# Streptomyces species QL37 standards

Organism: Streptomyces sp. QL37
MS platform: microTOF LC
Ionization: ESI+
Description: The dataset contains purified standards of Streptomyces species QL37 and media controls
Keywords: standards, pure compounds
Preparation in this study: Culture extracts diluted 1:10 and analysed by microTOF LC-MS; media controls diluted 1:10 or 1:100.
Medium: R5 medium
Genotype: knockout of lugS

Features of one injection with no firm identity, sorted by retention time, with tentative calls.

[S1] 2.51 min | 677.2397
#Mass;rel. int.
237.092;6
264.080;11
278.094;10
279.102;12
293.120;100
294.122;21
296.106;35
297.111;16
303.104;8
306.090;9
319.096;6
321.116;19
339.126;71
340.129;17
Ion formula probably C40H37O10+.
Assigned peaks: 237.092 = C16H13O2+; 279.102 = C18H15O3+; 319.096 = C20H15O4+

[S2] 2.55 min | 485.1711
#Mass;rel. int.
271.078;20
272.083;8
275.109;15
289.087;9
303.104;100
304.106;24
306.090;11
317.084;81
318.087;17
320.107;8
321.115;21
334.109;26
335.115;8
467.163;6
Probably not a sample metabolite as such: iron adduct ion, FeC18H37O11+.

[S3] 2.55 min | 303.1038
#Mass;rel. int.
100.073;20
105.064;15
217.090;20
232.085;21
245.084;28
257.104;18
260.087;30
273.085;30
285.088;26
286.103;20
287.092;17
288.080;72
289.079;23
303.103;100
Fragments with one fitting formula: 105.064 C3H9N2O2+.

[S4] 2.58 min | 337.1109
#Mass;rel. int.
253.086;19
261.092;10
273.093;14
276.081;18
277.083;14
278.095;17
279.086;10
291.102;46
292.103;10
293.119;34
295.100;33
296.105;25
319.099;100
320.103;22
Likely COc1cccc2c1C(=O)c1ccc3c(c1C2=O)C(=O)CC(C)(O)C3 (C20H16O5, [M+H]+). Likely class: Angucyclines.
Assigned peaks: 253.086 = C16H13O3+; 261.092 = C18H13O2+; 273.093 = C19H13O2+; 277.083 = C18H13O3+; 291.102 = C19H15O3+; 293.119 = C19H17O3+; 295.100 = C18H15O4+; 319.099 = C20H15O4+
Possible structures for C20H16O5 [M+H]+ (probability): COc1cccc2c1C(=O)c1ccc3c(c1C2=O)C(=O)CC(C)(O)C3 0.83; none of these 0.17

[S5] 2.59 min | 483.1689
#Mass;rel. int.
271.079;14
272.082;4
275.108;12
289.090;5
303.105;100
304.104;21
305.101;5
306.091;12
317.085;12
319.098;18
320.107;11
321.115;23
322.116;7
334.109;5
Ion formula probably C26H27O9+.
Assigned peaks: 271.079 = C12H15O7+; 275.108 = C19H15O2+; 289.090 = C12H17O8+; 305.101 = C16H17O6+; 317.085 = C13H17O9+; 319.098 = C20H15O4+; 321.115 = C20H17O4+

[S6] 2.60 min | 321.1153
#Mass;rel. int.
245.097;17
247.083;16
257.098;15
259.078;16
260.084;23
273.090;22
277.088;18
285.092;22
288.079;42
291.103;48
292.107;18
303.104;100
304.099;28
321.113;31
Ion formula probably C20H17O4+.
Assigned peaks: 245.097 = C18H13O+; 257.098 = C19H13O+; 259.078 = C18H11O2+; 273.090 = C19H13O2+; 277.088 = C18H13O3+; 285.092 = C20H13O2+; 291.103 = C19H15O3+; 303.104 = C20H15O3+; 321.113 = C20H17O4+ (precursor)

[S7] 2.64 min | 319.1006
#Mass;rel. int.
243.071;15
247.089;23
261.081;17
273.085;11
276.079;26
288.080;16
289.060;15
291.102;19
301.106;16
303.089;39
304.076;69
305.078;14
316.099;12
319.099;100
Composition C20H15O4+; not identified further. This scan alone may not settle the call.

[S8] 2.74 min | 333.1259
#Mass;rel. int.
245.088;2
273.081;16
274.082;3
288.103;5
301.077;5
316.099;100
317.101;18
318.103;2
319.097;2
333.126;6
Reads as metal adduct ion.

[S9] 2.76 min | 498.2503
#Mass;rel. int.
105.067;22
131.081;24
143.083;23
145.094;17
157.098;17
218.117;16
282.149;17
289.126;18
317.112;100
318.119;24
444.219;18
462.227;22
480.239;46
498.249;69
Neutral losses: H2O to 480.239, 2 H2O to 462.227, 3 H2O to 444.219.

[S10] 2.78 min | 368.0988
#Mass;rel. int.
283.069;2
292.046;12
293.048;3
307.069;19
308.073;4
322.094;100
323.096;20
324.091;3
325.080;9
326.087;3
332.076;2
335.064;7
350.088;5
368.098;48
Neutral losses: CH2O2 to 322.094. Candidate ion formulas, none certain: C16H23BrN3O2+ 0.19.

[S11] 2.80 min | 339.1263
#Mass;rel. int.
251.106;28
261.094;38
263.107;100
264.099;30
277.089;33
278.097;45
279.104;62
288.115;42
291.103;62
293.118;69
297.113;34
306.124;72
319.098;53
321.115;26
C20H19O5+; most likely C20H18O5 as [M+H]+. No structure assigned.
Assigned peaks: 251.106 = C17H15O2+; 263.107 = C18H15O2+; 277.089 = C18H13O3+; 279.104 = C18H15O3+; 291.103 = C19H15O3+; 293.118 = C19H17O3+; 297.113 = C18H17O4+; 321.115 = C20H17O4+

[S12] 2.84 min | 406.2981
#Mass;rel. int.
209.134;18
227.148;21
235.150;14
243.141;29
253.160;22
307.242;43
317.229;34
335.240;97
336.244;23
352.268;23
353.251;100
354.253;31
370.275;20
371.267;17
[M+H]+ of C24H39NO4; best candidate, uncertain: CC(CCC(N)=O)C1CCC2C3C(O)CC4CC(O)CCC4(C)C3CC(=O)C12C.
Assigned peaks: 209.134 = C16H17+; 307.242 = C23H31+; 317.229 = C24H29+; 335.240 = C24H31O+; 353.251 = C24H33O2+; 370.275 = C24H36NO2+
Possible structures for C24H39NO4 [M+H]+ (probability): CC(CCC(N)=O)C1CCC2C3C(O)CC4CC(O)CCC4(C)C3CC(=O)C12C 0.52; none of these 0.48

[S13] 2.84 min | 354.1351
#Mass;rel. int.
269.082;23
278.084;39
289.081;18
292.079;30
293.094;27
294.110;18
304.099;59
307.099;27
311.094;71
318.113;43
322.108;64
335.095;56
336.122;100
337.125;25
Neutral losses: H2O to 336.122, CH4O to 322.108, 2 H2O to 318.113, C2H4O2 to 294.110.

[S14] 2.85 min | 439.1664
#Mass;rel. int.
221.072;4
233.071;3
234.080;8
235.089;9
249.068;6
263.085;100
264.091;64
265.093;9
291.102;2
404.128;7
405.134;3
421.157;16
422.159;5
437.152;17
Neutral losses: H2O to 421.157. Candidate ion formulas, none certain: C19H27N4O6S+ 0.12.

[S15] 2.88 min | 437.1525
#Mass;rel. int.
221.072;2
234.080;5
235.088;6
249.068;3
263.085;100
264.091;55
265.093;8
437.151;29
Candidate ion formulas, none certain: C19H25N4O6S+ 0.12.

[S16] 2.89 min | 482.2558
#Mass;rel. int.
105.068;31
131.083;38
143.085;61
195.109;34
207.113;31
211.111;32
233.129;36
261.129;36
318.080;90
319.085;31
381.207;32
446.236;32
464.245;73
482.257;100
Ion formula probably C28H36NO6+.
Assigned peaks: 105.068 = C8H9+; 143.085 = C11H11+; 211.111 = C15H15O+; 261.129 = C19H17O+; 381.207 = C24H29O4+; 446.236 = C28H32NO4+; 464.245 = C28H34NO5+; 482.257 = C28H36NO6+ (precursor)

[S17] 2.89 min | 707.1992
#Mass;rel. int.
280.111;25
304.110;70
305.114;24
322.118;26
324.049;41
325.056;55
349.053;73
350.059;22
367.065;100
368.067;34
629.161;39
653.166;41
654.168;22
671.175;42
[M+H]+ of C40H34O10S; best candidate, uncertain: Thioangucycline C, COc1cccc2c1C(=O)c1c(Sc3cc4c(c5c3C(O)c3c(OC)cccc3C5O)C(=O)CC(C)(O)C4)cc3c(c1C2=O)C(=O)CC(C)(O)C3.
Assigned peaks: 629.161 = C38H29O7S+; 653.166 = C40H29O7S+; 671.175 = C40H31O8S+
Possible structures for C40H34O10S [M+H]+ (probability): Thioangucycline C, COc1cccc2c1C(=O)c1c(Sc3cc4c(c5c3C(O)c3c(OC)cccc3C5O)C(=O)CC(C)(O)C4)cc3c(c1C2=O)C(=O)CC(C)(O)C3 0.57; none of these 0.43

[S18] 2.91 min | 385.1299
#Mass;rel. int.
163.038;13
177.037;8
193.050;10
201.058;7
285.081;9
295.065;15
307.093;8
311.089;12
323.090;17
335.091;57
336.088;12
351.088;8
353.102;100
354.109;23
C21H21O7+; most likely C21H20O7 as [M+H]+. No structure assigned.
Assigned peaks: 163.038 = C9H7O3+; 193.050 = C10H9O4+; 311.089 = C18H15O5+; 323.090 = C19H15O5+; 335.091 = C20H15O5+; 351.088 = C20H15O6+; 353.102 = C20H17O6+

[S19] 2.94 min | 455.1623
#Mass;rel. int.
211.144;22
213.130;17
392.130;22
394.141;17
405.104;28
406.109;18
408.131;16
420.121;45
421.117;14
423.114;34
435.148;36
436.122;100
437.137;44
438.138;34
Neutral losses: H2O + NH3 to 420.121.

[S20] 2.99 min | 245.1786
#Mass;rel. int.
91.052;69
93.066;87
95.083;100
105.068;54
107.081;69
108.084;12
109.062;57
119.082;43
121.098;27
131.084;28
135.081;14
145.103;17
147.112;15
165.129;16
Composition C13H25O4+; not identified further. This ion alone may not settle the call. Some main peaks are unassigned, so the spectrum may be mixed.

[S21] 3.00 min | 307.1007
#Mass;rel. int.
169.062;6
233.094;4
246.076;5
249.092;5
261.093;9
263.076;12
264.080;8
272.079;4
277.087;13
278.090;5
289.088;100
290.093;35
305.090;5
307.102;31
C19H15O4+; most likely C19H14O4 as [M+H]+. No structure assigned.
Assigned peaks: 233.094 = C17H13O+; 249.092 = C17H13O2+; 261.093 = C18H13O2+; 277.087 = C18H13O3+; 289.088 = C19H13O3+

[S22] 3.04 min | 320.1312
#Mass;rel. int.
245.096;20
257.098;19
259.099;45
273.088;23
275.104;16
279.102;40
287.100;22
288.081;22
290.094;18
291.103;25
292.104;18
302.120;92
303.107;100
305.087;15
Neutral losses: H2O to 302.120, C2H5NO2 to 245.096.

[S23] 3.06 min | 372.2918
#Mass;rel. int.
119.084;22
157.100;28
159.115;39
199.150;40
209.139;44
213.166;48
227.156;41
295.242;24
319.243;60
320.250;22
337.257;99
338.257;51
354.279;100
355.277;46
Ion formula probably C24H38NO2+.
Assigned peaks: 119.084 = C9H11+; 157.100 = C12H13+; 159.115 = C12H15+; 213.166 = C16H21+; 295.242 = C22H31+; 319.243 = C24H31+; 354.279 = C24H36NO+

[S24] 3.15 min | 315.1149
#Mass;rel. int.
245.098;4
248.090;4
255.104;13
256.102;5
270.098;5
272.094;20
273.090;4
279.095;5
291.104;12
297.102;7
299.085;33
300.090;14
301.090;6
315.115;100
Neutral losses: H2O to 297.102, 2 H2O to 279.095. Candidate ion formulas, none certain: C17H16FN2O3+ 0.71. The first would be C17H15FN2O3 as [M+H]+. Under C17H16FN2O3+: fragments: 299.085 C16H12FN2O3+, 297.102 C17H14FN2O2+, 279.095 C17H12FN2O+, 273.090 C16H14FO3+, 255.104 C16H15O3+, 245.098 C15H14FO2+.

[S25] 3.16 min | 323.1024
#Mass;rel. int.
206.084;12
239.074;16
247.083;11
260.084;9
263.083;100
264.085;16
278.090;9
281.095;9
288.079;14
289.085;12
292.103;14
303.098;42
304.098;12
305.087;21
Probably not a sample metabolite as such: iron adduct ion, FeC12H27O4S+.

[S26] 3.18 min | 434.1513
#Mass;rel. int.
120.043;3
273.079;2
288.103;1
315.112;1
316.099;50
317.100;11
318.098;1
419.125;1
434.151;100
Candidate ion formulas, none certain: C27H20N3O3+ 0.52. The first would be C27H19N3O3 as [M+H]+. Under C27H20N3O3+: peaks explained: 316.099 C20H14NO3+, 120.043 C7H6NO+.

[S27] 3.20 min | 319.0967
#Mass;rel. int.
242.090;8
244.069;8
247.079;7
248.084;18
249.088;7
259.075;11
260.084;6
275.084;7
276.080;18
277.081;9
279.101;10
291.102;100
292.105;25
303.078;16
Neutral losses: CO to 291.102, C2H4O2 to 259.075.

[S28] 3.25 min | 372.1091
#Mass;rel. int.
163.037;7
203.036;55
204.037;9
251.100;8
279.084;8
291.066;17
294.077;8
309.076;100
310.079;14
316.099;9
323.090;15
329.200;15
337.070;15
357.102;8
Ion formula probably C19H18NO7+.
Assigned peaks: 279.084 = C14H15O6+; 291.066 = C18H11O4+; 294.077 = C17H12NO4+; 309.076 = C18H13O5+; 337.070 = C19H13O6+

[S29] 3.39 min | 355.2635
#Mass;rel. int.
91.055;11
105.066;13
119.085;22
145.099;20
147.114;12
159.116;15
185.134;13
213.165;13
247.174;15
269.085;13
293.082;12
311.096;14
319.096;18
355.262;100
Ion formula probably C24H35O2+. May be an in-source fragment.
